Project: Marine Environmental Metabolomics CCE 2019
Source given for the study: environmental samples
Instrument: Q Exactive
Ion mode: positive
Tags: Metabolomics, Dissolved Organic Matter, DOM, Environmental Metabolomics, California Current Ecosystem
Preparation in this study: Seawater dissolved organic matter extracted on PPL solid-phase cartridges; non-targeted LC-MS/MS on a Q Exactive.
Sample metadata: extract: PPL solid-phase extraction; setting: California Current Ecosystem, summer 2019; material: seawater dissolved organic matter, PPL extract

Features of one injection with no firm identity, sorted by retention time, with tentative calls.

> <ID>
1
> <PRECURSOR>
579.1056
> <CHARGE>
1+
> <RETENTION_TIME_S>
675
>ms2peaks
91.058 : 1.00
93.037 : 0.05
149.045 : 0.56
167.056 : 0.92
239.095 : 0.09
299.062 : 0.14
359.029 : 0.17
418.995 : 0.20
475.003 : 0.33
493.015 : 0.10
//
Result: Reads as siloxane background ion.

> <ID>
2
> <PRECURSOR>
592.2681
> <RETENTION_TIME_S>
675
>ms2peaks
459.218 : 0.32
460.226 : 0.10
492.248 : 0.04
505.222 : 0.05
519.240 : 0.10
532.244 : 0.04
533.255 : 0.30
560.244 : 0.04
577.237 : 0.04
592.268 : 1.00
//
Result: Losses from the precursor: CH4O to 560.244, C5H8O4 to 460.226. No formula scored well. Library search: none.

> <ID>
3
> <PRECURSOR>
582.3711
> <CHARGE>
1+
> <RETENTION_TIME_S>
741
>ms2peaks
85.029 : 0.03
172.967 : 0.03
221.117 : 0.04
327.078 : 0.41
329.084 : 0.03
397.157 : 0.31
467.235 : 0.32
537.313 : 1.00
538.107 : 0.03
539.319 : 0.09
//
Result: Formula candidates: C35H53NO4P+ (76% of fragment height). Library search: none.

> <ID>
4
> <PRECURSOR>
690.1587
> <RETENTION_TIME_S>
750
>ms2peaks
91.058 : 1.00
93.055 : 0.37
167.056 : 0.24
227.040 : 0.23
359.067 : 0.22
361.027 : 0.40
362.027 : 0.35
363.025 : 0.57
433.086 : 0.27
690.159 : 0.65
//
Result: Reads as siloxane background ion. This scan alone may not settle the call.

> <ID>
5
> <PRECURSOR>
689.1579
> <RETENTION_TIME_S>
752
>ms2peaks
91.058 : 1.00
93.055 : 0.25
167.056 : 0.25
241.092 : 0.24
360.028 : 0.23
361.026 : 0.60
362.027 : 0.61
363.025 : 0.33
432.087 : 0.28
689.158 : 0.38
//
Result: Fragments with one fitting formula: 93.055 C3H9O3+. No formula scored well. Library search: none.
